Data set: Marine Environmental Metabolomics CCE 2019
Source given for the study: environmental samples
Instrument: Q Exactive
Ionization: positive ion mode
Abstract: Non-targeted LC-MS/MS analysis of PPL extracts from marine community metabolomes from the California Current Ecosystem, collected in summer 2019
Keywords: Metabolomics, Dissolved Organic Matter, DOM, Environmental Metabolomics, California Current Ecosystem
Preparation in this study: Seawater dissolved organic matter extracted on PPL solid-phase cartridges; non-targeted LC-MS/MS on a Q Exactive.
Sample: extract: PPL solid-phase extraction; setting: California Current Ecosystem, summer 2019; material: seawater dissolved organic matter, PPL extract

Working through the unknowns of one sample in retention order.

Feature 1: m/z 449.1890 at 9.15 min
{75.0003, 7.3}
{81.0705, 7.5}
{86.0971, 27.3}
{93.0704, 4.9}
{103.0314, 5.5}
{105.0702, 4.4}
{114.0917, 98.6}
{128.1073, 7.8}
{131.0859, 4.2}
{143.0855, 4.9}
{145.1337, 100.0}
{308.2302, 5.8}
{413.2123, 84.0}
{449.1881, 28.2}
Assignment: By mass alone: 145.1337 C7H17N2O+, 128.1073 C7H14NO+, 114.0917 C6H12NO+, 86.0971 C5H12N+, 81.0705 C6H9+. Possible markers: 86.0971 (leucine or isoleucine immonium).

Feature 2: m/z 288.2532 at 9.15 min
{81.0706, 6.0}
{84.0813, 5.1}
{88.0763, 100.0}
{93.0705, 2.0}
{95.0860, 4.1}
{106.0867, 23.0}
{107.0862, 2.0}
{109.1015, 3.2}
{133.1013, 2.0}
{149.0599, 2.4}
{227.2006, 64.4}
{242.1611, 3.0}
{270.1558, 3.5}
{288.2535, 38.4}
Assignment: Tentatively Lauryl diethanolamide, CCCCCCCCCCCC(=O)N(CCO)CCO or a related isomer (C16H33NO3, [M+H]+). Class: Fatty Acyls.
Candidates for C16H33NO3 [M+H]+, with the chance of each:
32% Lauryl diethanolamide, CCCCCCCCCCCC(=O)N(CCO)CCO
68% other
Assigned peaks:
m/z 81.0706 C6H9+
m/z 84.0813 C5H10N+
m/z 88.0763 C4H10NO+
m/z 95.0860 C7H11+
m/z 106.0867 C4H12NO2+
m/z 227.2006 C14H27O2+ loss of C2H7NO
m/z 288.2535 C16H34NO3+ (precursor)

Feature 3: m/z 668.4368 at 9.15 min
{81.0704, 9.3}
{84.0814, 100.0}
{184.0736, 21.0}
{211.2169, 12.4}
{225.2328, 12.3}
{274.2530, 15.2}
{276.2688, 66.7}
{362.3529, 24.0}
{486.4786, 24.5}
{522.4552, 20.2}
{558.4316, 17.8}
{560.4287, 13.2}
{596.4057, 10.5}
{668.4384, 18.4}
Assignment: Ion formula probably C36H62NO10+. A better scan would help confirm this.
Assigned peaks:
m/z 81.0704 C6H9+
m/z 84.0814 C5H10N+
m/z 184.0736 C9H12O4+•
m/z 274.2530 C19H32N+
m/z 276.2688 C19H34N+
m/z 668.4384 C36H62NO10+ (precursor)

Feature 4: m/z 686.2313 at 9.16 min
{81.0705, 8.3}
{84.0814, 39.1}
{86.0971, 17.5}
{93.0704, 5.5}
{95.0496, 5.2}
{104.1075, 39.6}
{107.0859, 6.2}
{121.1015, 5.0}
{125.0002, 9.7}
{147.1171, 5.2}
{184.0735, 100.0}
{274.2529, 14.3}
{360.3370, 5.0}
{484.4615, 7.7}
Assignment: By mass alone: 147.1171 C11H15+, 107.0859 C8H11+, 104.1075 C5H14NO+, 95.0496 C6H7O+, 93.0704 C7H9+, 86.0971 C5H12N+, 84.0814 C5H10N+, 81.0705 C6H9+. Possible markers: 104.1075 (choline), 84.0814 (lysine or pipecolate immonium).

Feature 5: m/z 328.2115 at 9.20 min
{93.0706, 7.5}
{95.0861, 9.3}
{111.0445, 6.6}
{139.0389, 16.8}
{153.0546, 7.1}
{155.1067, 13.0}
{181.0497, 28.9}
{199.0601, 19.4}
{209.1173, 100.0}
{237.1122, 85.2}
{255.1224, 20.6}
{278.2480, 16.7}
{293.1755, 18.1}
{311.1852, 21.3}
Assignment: C17H30NO5+; most likely C17H26O5 as [M+NH4]+. No structure assigned.

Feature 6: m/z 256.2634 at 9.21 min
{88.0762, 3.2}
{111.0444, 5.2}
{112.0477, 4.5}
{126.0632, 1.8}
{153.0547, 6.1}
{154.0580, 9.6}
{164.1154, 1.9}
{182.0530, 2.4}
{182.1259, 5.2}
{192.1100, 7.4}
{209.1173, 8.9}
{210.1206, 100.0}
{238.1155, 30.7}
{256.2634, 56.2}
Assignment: Ion formula probably C16H34NO+. Possibly formed in the source. Much of the strong signal is not assigned to this ion.

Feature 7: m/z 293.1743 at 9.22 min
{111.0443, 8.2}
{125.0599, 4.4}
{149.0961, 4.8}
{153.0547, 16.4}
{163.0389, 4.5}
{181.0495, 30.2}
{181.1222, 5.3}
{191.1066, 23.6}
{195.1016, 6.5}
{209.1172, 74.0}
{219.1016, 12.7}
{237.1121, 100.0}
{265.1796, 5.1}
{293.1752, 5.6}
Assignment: C17H25O4+; most likely C17H24O4 as [M+H]+. No structure assigned.
Assigned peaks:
m/z 111.0443 C6H7O2+
m/z 125.0599 C7H9O2+
m/z 149.0961 C10H13O+
m/z 153.0547 C8H9O3+
m/z 163.0389 C9H7O3+
m/z 181.0495 C9H9O4+
m/z 181.1222 C11H17O2+
m/z 191.1066 C12H15O2+
m/z 195.1016 C11H15O3+ loss of C6H10O
m/z 209.1172 C12H17O3+ loss of C5H8O
m/z 219.1016 C13H15O3+ loss of C4H10O
m/z 237.1121 C13H17O4+ loss of C4H8
m/z 265.1796 C16H25O3+ loss of CO
m/z 293.1752 C17H25O4+ (precursor)

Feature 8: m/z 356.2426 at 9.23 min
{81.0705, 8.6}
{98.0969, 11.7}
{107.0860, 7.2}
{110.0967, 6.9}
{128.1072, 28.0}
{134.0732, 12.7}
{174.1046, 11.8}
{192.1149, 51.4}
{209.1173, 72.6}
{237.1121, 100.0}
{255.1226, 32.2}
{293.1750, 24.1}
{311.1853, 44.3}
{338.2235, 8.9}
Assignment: Precursor loses C2H7N to 311.1853. By mass alone: 128.1072 C7H14NO+, 110.0967 C7H12N+, 107.0860 C8H11+, 98.0969 C6H12N+, 81.0705 C6H9+. Ranked ion formulas (unconfirmed): C19H34NO5+ (score 0.21, explains 72%).

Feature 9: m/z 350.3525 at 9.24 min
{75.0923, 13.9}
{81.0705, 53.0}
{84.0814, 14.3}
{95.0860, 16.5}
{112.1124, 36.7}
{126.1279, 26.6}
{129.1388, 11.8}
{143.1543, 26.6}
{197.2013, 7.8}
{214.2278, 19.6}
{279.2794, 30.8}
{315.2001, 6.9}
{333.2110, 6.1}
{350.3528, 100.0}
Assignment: Tentatively CC(C)=CCCC(C)=CCCC(C)=CCNCCCNCCCCN or a related isomer (C22H43N3, [M+H]+). Class: Organonitrogen compounds.
Assigned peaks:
m/z 75.0923 C3H11N2+
m/z 81.0705 C6H9+
m/z 84.0814 C5H10N+
m/z 95.0860 C7H11+
m/z 112.1124 C7H14N+
m/z 126.1279 C8H16N+
m/z 129.1388 C7H17N2+
m/z 143.1543 C8H19N2+
m/z 197.2013 C12H25N2+
m/z 214.2278 C12H28N3+
m/z 279.2794 C18H35N2+ loss of C4H9N
m/z 350.3528 C22H44N3+ (precursor)

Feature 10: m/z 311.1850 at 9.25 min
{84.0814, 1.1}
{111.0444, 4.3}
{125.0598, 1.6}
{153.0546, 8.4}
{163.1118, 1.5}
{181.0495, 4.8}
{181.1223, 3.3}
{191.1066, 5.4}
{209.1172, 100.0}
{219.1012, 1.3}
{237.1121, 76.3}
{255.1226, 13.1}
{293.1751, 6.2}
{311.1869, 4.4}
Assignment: Ion formula probably C17H27O5+.
Assigned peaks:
m/z 111.0444 C6H7O2+
m/z 153.0546 C8H9O3+
m/z 181.0495 C9H9O4+
m/z 191.1066 C12H15O2+
m/z 209.1172 C12H17O3+
m/z 237.1121 C13H17O4+ loss of C4H10O
m/z 255.1226 C13H19O5+ loss of C4H8
m/z 293.1751 C17H25O4+ loss of H2O
m/z 311.1869 C17H27O5+ (precursor)

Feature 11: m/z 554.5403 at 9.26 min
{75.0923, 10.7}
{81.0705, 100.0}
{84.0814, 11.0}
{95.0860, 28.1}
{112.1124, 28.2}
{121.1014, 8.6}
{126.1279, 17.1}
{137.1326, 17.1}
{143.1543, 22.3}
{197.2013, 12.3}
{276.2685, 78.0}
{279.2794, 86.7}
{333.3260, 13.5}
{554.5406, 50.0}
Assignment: Ion formula probably C37H68N3+.
Assigned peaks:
m/z 75.0923 C3H11N2+
m/z 81.0705 C6H9+
m/z 84.0814 C5H10N+
m/z 95.0860 C7H11+
m/z 112.1124 C7H14N+
m/z 121.1014 C9H13+
m/z 126.1279 C8H16N+
m/z 137.1326 C10H17+
m/z 143.1543 C8H19N2+
m/z 197.2013 C12H25N2+
m/z 276.2685 C19H34N+
m/z 279.2794 C18H35N2+
m/z 554.5406 C37H68N3+ (precursor)

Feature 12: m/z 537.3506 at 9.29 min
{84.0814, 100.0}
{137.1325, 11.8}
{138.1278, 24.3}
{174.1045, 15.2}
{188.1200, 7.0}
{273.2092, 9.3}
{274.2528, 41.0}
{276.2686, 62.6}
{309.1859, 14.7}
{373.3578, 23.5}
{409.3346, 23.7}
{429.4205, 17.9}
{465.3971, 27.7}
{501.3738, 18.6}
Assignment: By mass alone: 138.1278 C9H16N+, 137.1325 C10H17+, 84.0814 C5H10N+. Possible markers: 84.0814 (lysine or pipecolate immonium).

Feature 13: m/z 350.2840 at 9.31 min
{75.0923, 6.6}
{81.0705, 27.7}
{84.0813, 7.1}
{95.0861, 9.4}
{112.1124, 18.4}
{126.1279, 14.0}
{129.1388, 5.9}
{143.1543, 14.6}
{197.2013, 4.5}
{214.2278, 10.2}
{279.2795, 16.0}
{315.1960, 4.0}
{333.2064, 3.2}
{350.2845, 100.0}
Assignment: Ion formula probably C25H36N+.
Candidates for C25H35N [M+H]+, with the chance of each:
31% CC1=C2CC34CCC(C)C2(CC1)C3(C)CC#CCC1CCCC12CN2C4
5% CC1CCC2(C)C(=CCC3C2CCC2(C)C(c4cccnc4)CCC32)C1
64% other
Assigned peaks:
m/z 81.0705 C6H9+
m/z 84.0813 C5H10N+
m/z 95.0861 C7H11+
m/z 112.1124 C7H14N+
m/z 126.1279 C8H16N+
m/z 350.2845 C25H36N+ (precursor)

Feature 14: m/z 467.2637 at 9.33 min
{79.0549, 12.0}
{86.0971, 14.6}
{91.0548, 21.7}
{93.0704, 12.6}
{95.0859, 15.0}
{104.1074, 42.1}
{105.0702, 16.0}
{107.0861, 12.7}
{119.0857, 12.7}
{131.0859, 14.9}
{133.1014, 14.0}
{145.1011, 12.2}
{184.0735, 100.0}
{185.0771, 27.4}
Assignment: By mass alone: 131.0859 C10H11+, 119.0857 C9H11+, 107.0861 C8H11+, 105.0702 C8H9+, 104.1074 C5H14NO+, 95.0859 C7H11+, 93.0704 C7H9+, 91.0548 C7H7+, 86.0971 C5H12N+, 79.0549 C6H7+. Possible markers: 104.1074 (choline), 91.0548 (benzyl or tropylium).

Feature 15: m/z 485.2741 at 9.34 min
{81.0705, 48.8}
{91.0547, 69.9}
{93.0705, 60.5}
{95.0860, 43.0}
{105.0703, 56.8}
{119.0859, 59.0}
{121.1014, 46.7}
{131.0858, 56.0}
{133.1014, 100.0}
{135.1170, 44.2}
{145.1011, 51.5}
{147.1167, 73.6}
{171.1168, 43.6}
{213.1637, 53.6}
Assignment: By mass alone: 145.1011 C11H13+, 135.1170 C10H15+, 131.0858 C10H11+, 121.1014 C9H13+, 119.0859 C9H11+, 105.0703 C8H9+, 95.0860 C7H11+, 93.0705 C7H9+, 91.0547 C7H7+, 81.0705 C6H9+. Possible markers: 91.0547 (benzyl or tropylium).

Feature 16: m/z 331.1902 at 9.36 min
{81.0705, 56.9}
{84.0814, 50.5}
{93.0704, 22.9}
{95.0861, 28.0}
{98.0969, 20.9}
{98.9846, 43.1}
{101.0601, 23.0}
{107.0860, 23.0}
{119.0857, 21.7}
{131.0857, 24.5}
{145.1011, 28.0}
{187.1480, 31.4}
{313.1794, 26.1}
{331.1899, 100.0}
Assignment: Precursor loses H2O to 313.1794. By mass alone: 145.1011 C11H13+, 131.0857 C10H11+, 119.0857 C9H11+, 107.0860 C8H11+, 101.0601 C5H9O2+, 98.0969 C6H12N+, 95.0861 C7H11+, 93.0704 C7H9+, 84.0814 C5H10N+, 81.0705 C6H9+. Possible markers: 84.0814 (lysine or pipecolate immonium).

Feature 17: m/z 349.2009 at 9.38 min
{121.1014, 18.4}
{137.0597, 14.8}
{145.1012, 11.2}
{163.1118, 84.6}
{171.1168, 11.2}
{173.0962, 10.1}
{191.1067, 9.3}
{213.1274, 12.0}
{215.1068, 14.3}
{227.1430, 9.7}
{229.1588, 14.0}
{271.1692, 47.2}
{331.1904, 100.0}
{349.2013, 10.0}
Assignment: C20H29O5+; most likely C20H28O5 as [M+H]+. No structure assigned.
Assigned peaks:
m/z 121.1014 C9H13+
m/z 137.0597 C8H9O2+
m/z 145.1012 C11H13+
m/z 163.1118 C11H15O+
m/z 171.1168 C13H15+
m/z 173.0962 C12H13O+
m/z 191.1067 C12H15O2+
m/z 213.1274 C15H17O+
m/z 215.1068 C14H15O2+
m/z 227.1430 C16H19O+
m/z 229.1588 C16H21O+
m/z 271.1692 C18H23O2+ loss of C2H6O3
m/z 349.2013 C20H29O5+ (precursor)

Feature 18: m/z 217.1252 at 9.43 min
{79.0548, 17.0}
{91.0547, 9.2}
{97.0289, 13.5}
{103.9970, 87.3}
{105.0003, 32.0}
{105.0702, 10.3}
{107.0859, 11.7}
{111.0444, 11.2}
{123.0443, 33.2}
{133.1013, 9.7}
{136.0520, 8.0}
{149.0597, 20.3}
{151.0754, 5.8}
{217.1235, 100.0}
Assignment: Ion formula probably C14H17O2+.
Assigned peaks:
m/z 79.0548 C6H7+
m/z 91.0547 C7H7+
m/z 97.0289 C5H5O2+
m/z 105.0702 C8H9+
m/z 107.0859 C8H11+
m/z 111.0444 C6H7O2+
m/z 123.0443 C7H7O2+ loss of C7H10
m/z 149.0597 C9H9O2+ loss of C5H8
m/z 151.0754 C9H11O2+ loss of C5H6
m/z 217.1235 C14H17O2+ (precursor)

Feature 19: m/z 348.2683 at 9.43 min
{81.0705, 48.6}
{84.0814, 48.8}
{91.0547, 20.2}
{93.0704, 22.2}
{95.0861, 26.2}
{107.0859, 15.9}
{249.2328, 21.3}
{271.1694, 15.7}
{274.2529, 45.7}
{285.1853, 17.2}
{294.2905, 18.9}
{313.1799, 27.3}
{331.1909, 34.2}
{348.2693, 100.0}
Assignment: Ion formula probably C25H34N+. Another ion of the same compound would help confirm this.
Assigned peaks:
m/z 81.0705 C6H9+
m/z 84.0814 C5H10N+
m/z 91.0547 C7H7+
m/z 93.0704 C7H9+
m/z 95.0861 C7H11+
m/z 107.0859 C8H11+
m/z 348.2693 C25H34N+ (precursor)

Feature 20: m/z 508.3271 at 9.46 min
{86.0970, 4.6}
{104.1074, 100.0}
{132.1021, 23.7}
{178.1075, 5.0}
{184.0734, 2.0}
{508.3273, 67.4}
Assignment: [M+H]+ of C28H45NO7; probably CCC=CCC=CCC=CCC=CCC=CCC(=O)OCC(O)COC(OCC[N+](C)(C)C)C(=O)[O-] or a near isomer.
Candidates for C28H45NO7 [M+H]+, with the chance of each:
71% CCC=CCC=CCC=CCC=CCC=CCC(=O)OCC(O)COC(OCC[N+](C)(C)C)C(=O)[O-]
29% other
Assigned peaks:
m/z 86.0970 C5H12N+
m/z 104.1074 C5H14NO+
m/z 132.1021 C6H14NO2+
m/z 178.1075 C7H16NO4+
m/z 508.3273 C28H46NO7+ (precursor)

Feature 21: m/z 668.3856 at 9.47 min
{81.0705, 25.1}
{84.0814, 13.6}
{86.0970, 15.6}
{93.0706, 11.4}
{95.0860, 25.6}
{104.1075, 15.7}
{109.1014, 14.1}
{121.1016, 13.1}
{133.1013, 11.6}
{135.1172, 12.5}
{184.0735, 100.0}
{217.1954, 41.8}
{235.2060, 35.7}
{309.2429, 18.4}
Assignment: By mass alone: 135.1172 C10H15+, 121.1016 C9H13+, 109.1014 C8H13+, 104.1075 C5H14NO+, 95.0860 C7H11+, 93.0706 C7H9+, 86.0970 C5H12N+, 84.0814 C5H10N+, 81.0705 C6H9+. Possible markers: 104.1075 (choline).

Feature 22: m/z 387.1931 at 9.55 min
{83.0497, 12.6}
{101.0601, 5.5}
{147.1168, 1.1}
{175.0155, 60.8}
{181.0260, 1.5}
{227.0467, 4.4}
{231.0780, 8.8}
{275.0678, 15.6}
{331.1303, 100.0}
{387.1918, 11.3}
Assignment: Ion formula probably C21H27N2O5+.
Assigned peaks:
m/z 83.0497 C5H7O+
m/z 101.0601 C5H9O2+
m/z 227.0467 C12H7N2O3+
m/z 231.0780 C12H11N2O3+
m/z 275.0678 C13H11N2O5+
m/z 331.1303 C17H19N2O5+ loss of C4H8
m/z 387.1918 C21H27N2O5+ (precursor)

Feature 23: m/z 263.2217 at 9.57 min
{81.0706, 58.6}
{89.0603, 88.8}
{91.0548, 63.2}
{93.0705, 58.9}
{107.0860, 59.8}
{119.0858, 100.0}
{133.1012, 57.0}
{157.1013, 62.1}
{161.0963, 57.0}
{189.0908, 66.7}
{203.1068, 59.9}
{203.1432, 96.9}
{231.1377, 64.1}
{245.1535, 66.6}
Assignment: The ion is C14H31O4+. A better scan would help confirm this.

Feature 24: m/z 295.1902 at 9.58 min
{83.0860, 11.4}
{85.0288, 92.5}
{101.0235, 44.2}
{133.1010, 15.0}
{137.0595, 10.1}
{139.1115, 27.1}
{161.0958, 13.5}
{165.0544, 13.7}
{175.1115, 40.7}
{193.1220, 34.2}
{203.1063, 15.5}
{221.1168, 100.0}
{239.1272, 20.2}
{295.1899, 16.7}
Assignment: C17H27O4+; most likely C17H26O4 as [M+H]+. No structure assigned.
Assigned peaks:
m/z 83.0860 C6H11+
m/z 85.0288 C4H5O2+
m/z 101.0235 C4H5O3+
m/z 137.0595 C8H9O2+
m/z 139.1115 C9H15O+
m/z 161.0958 C11H13O+
m/z 165.0544 C9H9O3+
m/z 175.1115 C12H15O+
m/z 193.1220 C12H17O2+
m/z 295.1899 C17H27O4+ (precursor)

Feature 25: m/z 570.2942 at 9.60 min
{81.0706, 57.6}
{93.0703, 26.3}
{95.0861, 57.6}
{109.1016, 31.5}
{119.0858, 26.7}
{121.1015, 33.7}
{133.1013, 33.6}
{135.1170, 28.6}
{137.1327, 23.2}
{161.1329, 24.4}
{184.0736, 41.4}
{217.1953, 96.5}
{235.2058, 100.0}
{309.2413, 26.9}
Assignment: By mass alone: 161.1329 C12H17+, 137.1327 C10H17+, 135.1170 C10H15+, 121.1015 C9H13+, 119.0858 C9H11+, 109.1016 C8H13+, 95.0861 C7H11+, 93.0703 C7H9+, 81.0706 C6H9+. Ranked ion formulas (unconfirmed): C25H48NO11S+ (score 0.10, explains 95%).

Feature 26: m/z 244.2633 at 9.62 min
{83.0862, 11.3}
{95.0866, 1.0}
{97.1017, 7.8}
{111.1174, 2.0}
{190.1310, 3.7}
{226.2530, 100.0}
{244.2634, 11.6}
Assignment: Tentatively the lipid SPB 15:0;O (C15H33NO, [M+H]+).
Assigned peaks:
m/z 83.0862 C6H11+
m/z 97.1017 C7H13+
m/z 226.2530 C15H32N+ loss of H2O
m/z 244.2634 C15H34NO+ (precursor)

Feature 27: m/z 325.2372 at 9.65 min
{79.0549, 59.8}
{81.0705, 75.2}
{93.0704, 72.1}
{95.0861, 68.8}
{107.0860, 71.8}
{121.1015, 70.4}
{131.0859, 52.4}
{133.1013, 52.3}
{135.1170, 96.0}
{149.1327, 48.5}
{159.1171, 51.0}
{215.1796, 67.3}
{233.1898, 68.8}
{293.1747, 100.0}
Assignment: The ion is C19H33O4+.
Assigned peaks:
m/z 79.0549 C6H7+
m/z 81.0705 C6H9+
m/z 93.0704 C7H9+
m/z 95.0861 C7H11+
m/z 107.0860 C8H11+
m/z 121.1015 C9H13+
m/z 131.0859 C10H11+
m/z 135.1170 C10H15+
m/z 149.1327 C11H17+
m/z 159.1171 C12H15+
m/z 215.1796 C16H23+
m/z 233.1898 C16H25O+ loss of C3H8O3

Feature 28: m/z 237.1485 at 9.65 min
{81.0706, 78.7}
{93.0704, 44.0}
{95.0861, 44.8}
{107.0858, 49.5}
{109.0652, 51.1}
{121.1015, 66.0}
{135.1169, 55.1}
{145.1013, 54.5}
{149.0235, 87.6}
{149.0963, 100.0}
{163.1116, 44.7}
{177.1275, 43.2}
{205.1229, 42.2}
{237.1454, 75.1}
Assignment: Precursor loses CH4O to 205.1229, C2H4O2 to 177.1275. By mass alone: 149.0963 C10H13O+, 145.1013 C11H13+, 135.1169 C10H15+, 121.1015 C9H13+, 109.0652 C7H9O+, 107.0858 C8H11+, 95.0861 C7H11+, 93.0704 C7H9+, 81.0706 C6H9+.

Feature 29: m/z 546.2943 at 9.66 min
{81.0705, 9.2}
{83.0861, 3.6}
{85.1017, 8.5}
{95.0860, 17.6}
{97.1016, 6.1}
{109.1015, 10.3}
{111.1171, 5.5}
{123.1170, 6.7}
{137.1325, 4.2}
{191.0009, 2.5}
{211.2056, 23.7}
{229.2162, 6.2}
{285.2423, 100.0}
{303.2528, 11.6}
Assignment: Tentatively the lipid SQMG 14:0 (C23H44O11S, [M+NH4]+).
Assigned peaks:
m/z 81.0705 C6H9+
m/z 85.1017 C6H13+
m/z 95.0860 C7H11+
m/z 97.1016 C7H13+
m/z 109.1015 C8H13+
m/z 111.1171 C8H15+
m/z 123.1170 C9H15+
m/z 137.1325 C10H17+
m/z 211.2056 C14H27O+
m/z 229.2162 C14H29O2+
m/z 285.2423 C17H33O3+
